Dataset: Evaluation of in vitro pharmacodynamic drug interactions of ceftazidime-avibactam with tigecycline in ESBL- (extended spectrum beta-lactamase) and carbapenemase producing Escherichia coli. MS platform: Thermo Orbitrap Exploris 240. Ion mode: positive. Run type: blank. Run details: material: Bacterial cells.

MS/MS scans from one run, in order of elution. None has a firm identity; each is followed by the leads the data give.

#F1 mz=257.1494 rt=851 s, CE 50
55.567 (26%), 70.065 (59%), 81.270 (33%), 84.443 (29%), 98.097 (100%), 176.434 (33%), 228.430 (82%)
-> Ion formula probably C12H21N2O4+. Some main peaks are unassigned, so the spectrum may be mixed.

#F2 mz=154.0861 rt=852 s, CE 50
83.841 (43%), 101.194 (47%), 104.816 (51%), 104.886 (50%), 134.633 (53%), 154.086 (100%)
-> Composition C8H12NO2+; not identified further. This scan alone may not settle the call. Some main peaks are unassigned, so the spectrum may be mixed.

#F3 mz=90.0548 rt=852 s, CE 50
44.049 (100%) C2H6N+, 45.200 (5%), 54.692 (6%), 72.081 (13%)
-> Tentatively Alanine, CC(N)C(=O)O (C3H7NO2, [M+H]+). Class: Carboxylic acids and derivatives.
Structure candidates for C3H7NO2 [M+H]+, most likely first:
  Alanine, CC(N)C(=O)O 51%
  Sarcosine, CNCC(=O)O 13%
  other 36%

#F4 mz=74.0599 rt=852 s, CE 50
40.613 (13%), 46.065 (37%) C2H8N+, 50.558 (12%), 56.049 (70%) C3H6N+, 57.034 (40%) C3H5O+, 57.070 (19%), 60.827 (11%), 68.418 (11%), 74.060 (100%) C3H8NO+ precursor
-> C3H8NO+; most likely C3H7NO as [M+H]+. No structure assigned. The spectrum may be mixed.
Structure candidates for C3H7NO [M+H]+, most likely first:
  Aminoacetone, CC(=O)CN 39%
  Propanamide, CCC(N)=O 9%
  2-aminoprop-2-en-1-ol, C=C(N)CO 3%
  other 49%

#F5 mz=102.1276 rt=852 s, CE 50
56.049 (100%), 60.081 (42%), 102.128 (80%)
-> C6H16N+; most likely C6H15N as [M+H]+. No structure assigned.

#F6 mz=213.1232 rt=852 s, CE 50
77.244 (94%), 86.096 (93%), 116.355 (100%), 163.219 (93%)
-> Composition C10H17N2O3+; not identified further. This scan alone may not settle the call. Some main peaks are unassigned, so the spectrum may be mixed.

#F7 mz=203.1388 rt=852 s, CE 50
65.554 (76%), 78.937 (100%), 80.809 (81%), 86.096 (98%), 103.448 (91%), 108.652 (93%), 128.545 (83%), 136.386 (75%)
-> Composition C9H19N2O3+; not identified further. This scan alone may not settle the call. Some main peaks are unassigned, so the spectrum may be mixed.

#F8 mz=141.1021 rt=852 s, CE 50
54.481 (43%), 66.646 (53%), 72.081 (100%) C4H10N+
-> Composition C7H13N2O+; not identified further. This scan alone may not settle the call. The spectrum may be mixed.
